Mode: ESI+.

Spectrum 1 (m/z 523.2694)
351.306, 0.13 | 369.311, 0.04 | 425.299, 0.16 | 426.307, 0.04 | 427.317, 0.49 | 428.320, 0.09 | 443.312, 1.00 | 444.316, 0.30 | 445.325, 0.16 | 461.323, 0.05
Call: Ion formula probably C26H44NaO7S+. tR 281 s.
Ranked candidates for C26H44O7S [M+Na]+: C=CC(CCC(C)C1CCC2C3C(O)CC4CC(O)CCC4(C)C3CC(O)C12C)OS(=O)(=O)O (in silico): 0.14; other: 0.86
Annotated peaks: 369.311: C24H42NaO+; 425.299: C26H42NaO3+; 427.317: C26H44NaO3+; 443.312: C26H44NaO4+

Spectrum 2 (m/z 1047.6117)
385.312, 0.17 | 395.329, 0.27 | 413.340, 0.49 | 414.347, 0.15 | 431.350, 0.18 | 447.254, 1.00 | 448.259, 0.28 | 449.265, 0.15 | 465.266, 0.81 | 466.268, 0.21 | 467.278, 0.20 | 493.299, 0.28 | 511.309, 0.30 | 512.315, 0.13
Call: Ion formula probably C54H95O15S2+. Another ion of the same compound would help confirm this. tR 296 s.
Annotated peaks: 395.329: C28H43O+; 413.340: C28H45O2+; 431.350: C28H47O3+; 449.265: C29H37O4+

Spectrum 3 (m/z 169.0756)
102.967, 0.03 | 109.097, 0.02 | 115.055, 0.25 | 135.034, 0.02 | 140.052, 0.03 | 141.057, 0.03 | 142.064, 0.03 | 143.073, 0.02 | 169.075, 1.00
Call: Tentatively Norharman, c1ccc2c(c1)[nH]c1cnccc12 (C11H8N2, [M+H]+). Likely class: Indoles and derivatives. tR 220 s.
Ranked candidates for C11H8N2 [M+H]+: Norharman, c1ccc2c(c1)[nH]c1cnccc12: 0.57; 5-Carboline, c1ccc2c(c1)[nH]c1ccncc12: 0.05; other: 0.38
Annotated peaks: 115.055: C9H7+; 142.064: C10H8N+; 169.075: C11H9N2+ (precursor)

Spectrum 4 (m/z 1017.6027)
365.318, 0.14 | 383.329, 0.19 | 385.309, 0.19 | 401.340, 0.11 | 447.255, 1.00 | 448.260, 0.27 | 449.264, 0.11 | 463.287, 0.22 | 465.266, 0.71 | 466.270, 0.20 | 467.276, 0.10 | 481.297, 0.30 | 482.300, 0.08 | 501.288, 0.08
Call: Ion formula probably C52H93N2O13S2+. Another ion of the same compound would help confirm this. tR 302 s.

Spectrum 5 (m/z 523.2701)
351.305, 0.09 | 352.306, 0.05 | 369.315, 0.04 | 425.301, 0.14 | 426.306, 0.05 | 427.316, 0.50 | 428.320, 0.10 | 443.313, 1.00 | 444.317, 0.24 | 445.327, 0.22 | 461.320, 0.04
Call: Ion formula probably C26H44NaO7S+. tR 282 s.
Ranked candidates for C26H44O7S [M+Na]+: C=CC(CCC(C)C1CCC2C3C(O)CC4CC(O)CCC4(C)C3CC(O)C12C)OS(=O)(=O)O (in silico): 0.14; other: 0.86
Annotated peaks: 369.315: C24H42NaO+; 425.301: C26H42NaO3+; 427.316: C26H44NaO3+; 443.313: C26H44NaO4+

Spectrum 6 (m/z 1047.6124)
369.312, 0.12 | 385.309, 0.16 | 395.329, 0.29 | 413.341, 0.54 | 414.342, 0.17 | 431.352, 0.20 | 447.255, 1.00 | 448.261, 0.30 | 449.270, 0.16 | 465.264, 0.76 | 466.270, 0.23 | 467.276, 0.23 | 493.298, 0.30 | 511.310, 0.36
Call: Ion formula probably C54H95O15S2+. Another ion of the same compound would help confirm this. tR 294 s.
Annotated peaks: 369.312: C26H41O+; 385.309: C26H41O2+; 395.329: C28H43O+

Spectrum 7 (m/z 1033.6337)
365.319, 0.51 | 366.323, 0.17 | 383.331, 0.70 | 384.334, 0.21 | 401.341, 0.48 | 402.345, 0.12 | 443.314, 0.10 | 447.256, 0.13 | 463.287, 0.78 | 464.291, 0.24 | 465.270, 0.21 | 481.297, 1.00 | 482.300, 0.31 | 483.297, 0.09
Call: Ion formula probably C54H97O14S2+. tR 304 s.
Annotated peaks: 365.319: C27H41+

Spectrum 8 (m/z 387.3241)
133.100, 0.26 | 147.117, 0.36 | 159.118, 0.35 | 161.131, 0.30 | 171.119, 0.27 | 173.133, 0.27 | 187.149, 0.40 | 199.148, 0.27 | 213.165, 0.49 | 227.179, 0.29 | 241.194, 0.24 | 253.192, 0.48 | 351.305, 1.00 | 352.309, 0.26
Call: C26H43O2+; most likely C26H46O4 as [M+H-2H2O]+. No structure assigned. Likely class: Steroids and steroid derivatives. This scan alone may not settle the call. tR 264 s.
Ranked candidates: CCC(O)CCC(C)C1CCC2C3C(O)CC4CC(O)CCC4(C)C3CC(O)C12C as [M+H-2H2O]+: 0.13; CC(CCC(C)(C)O)C1CCC2C3C(O)CC4CC(O)CCC4(C)C3CC(O)C12C as [M+H-2H2O]+: 0.13; C=C(C)CCC(C)C1CCC2C3C(O)CC4CC(O)CCC4(C)C3CC(O)C12C as [M+H-H2O]+: 0.06; other: 0.68
Annotated peaks: 133.100: C10H13+; 147.117: C11H15+; 159.118: C12H15+; 161.131: C12H17+; 173.133: C13H17+; 187.149: C14H19+; 199.148: C15H19+; 213.165: C16H21+; 227.179: C17H23+; 241.194: C18H25+; 351.305: C26H39+

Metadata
Source given for the study: animalia
Instrument: maXis
Preparation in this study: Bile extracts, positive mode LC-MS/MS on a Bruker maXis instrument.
Material: bile
Method: positive mode LC-MS/MS, maXis
Study: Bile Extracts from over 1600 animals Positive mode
